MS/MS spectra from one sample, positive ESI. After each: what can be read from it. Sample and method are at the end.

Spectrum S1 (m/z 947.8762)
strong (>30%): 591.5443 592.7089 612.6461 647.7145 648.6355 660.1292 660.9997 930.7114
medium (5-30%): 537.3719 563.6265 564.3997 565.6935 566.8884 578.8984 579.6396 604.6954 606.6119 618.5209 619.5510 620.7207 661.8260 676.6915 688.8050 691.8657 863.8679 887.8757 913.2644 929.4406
Best ion formula, uncertain: C59H115N2O6+. This ion alone may not settle the call. Elutes at 29.2 min.

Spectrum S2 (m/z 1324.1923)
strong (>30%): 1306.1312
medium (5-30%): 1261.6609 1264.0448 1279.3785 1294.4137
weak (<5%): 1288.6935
Best ion formula, uncertain: C90H156NaO4+. This ion alone may not settle the call. Elutes at 29.2 min.

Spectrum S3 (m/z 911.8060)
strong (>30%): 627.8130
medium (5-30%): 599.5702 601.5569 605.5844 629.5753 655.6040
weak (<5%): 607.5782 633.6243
Composition C57H108NaO6+; not identified further. This scan alone may not settle the call. Elutes at 29.1 min.

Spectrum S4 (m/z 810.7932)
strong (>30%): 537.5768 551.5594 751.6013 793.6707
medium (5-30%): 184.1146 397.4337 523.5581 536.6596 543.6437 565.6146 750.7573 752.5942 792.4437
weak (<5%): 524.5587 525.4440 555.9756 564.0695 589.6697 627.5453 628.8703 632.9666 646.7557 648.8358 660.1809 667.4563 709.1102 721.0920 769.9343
Best ion formula, uncertain: C51H104NO5+. This scan alone may not settle the call. Elutes at 29.1 min.

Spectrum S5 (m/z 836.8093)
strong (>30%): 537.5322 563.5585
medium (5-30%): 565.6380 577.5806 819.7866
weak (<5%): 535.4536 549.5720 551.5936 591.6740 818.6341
Composition C53H106NO5+; not identified further. Elutes at 29.0 min.

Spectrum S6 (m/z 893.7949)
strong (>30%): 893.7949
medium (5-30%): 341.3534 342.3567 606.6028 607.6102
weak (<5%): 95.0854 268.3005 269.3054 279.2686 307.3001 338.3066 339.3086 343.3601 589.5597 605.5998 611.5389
Best ion formula, uncertain: C57H106NaO5+. This ion alone may not settle the call. Elutes at 29.3 min.

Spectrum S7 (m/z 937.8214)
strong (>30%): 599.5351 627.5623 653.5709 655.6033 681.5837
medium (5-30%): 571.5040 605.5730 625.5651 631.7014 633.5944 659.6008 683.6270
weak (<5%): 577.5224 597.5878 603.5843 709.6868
Likely formula C59H110O6 ([M+Na]+, ion C59H110NaO6+). This scan alone may not settle the call. Estimated probability 0.87. Elutes at 29.1 min.
Fragment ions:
681.5837 C43H78NaO4+
659.6008 C43H79O4+
633.5944 C43H78NaO+

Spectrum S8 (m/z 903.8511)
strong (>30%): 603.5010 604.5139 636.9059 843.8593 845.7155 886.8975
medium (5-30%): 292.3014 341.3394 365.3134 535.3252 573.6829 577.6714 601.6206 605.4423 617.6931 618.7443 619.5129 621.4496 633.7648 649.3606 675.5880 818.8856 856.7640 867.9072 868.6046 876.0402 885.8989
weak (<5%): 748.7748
Best ion formula, uncertain: C57H111N2O5+. This ion alone may not settle the call. Elutes at 29.0 min.

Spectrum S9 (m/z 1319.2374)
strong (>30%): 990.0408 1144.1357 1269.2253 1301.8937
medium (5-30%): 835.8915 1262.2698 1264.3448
Likely the lipid CE 18:1 (C45H78O2, [2M+NH4]+). This ion alone may not settle the call. Estimated probability 0.88. Elutes at 29.1 min.
Fragment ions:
1269.2253 C86H158NO4+ (loss of C4H2)
1144.1357 C79H147O3+
990.0408 C70H133O+
835.8915 C59H113N+•

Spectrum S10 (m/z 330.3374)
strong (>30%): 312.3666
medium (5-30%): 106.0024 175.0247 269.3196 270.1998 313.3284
Composition C20H44NO2+; not identified further. Much of the strong signal is not assigned to this ion. Elutes at 29.2 min.

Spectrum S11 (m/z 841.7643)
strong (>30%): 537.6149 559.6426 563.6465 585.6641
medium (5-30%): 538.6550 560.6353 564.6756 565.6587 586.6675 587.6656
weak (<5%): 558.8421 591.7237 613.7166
Best ion formula, uncertain: C53H102NaO5+. This ion alone may not settle the call. Elutes at 29.0 min.

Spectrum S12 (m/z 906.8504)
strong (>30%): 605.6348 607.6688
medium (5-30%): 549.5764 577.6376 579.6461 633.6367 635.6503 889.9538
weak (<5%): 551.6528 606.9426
Best ion formula, uncertain: C57H112NO6+. Elutes at 29.3 min.

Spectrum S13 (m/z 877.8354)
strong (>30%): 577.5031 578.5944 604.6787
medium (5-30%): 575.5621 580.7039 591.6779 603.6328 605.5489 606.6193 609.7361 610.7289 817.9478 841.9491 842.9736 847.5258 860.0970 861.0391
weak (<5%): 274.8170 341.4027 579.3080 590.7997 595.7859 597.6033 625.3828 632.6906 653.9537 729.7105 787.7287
Best ion formula, uncertain: C55H109N2O5+. This scan alone may not settle the call. Elutes at 29.0 min.

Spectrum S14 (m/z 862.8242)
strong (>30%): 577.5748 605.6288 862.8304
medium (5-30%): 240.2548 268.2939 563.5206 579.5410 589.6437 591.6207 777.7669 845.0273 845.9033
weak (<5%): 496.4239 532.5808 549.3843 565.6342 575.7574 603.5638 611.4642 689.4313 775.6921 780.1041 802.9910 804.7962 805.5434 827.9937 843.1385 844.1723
Best ion formula, uncertain: C55H108NO5+. This scan alone may not settle the call. Elutes at 29.3 min.

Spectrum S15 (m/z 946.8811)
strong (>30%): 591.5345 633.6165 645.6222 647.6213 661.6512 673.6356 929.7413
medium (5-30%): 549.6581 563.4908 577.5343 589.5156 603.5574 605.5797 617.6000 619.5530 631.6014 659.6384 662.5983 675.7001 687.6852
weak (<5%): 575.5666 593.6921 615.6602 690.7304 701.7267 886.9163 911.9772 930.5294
Best ion formula, uncertain: C60H116NO6+. Likely class: Glycerolipids. Estimated probability 0.89. Elutes at 29.3 min.
Fragment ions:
673.6356 C41H85O6+
661.6512 C44H85O3+
645.6222 C43H81O3+
631.6014 C42H79O3+
619.5530 C39H73NO4+•
603.5574 C36H75O6+
591.5345 C38H71O4+
563.4908 C35H65NO4+•

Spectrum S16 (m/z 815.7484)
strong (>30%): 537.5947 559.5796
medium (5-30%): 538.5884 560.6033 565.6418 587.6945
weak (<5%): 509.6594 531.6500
Best ion formula, uncertain: C51H100NaO5+. This ion alone may not settle the call. Elutes at 29.1 min.

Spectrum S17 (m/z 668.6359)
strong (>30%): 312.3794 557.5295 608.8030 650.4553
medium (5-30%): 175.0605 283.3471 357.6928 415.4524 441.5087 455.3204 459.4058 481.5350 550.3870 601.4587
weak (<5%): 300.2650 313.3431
Best ion formula, uncertain: C45H82NO2+. This scan alone may not settle the call. Elutes at 29.1 min.

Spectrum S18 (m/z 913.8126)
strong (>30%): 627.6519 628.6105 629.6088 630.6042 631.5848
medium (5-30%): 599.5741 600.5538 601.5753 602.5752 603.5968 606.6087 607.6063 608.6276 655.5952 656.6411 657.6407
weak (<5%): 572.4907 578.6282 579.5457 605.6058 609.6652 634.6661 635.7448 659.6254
Best ion formula, uncertain: C57H108NaO6+. What was isolated is the M+2 isotope of that ion. Elutes at 29.2 min.

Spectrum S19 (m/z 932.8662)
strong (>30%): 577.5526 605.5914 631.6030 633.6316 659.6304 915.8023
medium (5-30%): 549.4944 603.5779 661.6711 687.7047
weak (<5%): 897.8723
Composition C59H114NO6+; not identified further. This scan alone may not settle the call. Elutes at 29.1 min.

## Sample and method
Species: Homo sapiens
Mass spectrometer: LTQ Orbitrap Velos
Study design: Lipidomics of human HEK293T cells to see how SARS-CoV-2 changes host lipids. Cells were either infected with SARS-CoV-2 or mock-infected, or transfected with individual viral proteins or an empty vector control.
This injection: treatment: viral protein orf6 plasmid; time: 48 h; material: cells; strain: HEK293T
Title: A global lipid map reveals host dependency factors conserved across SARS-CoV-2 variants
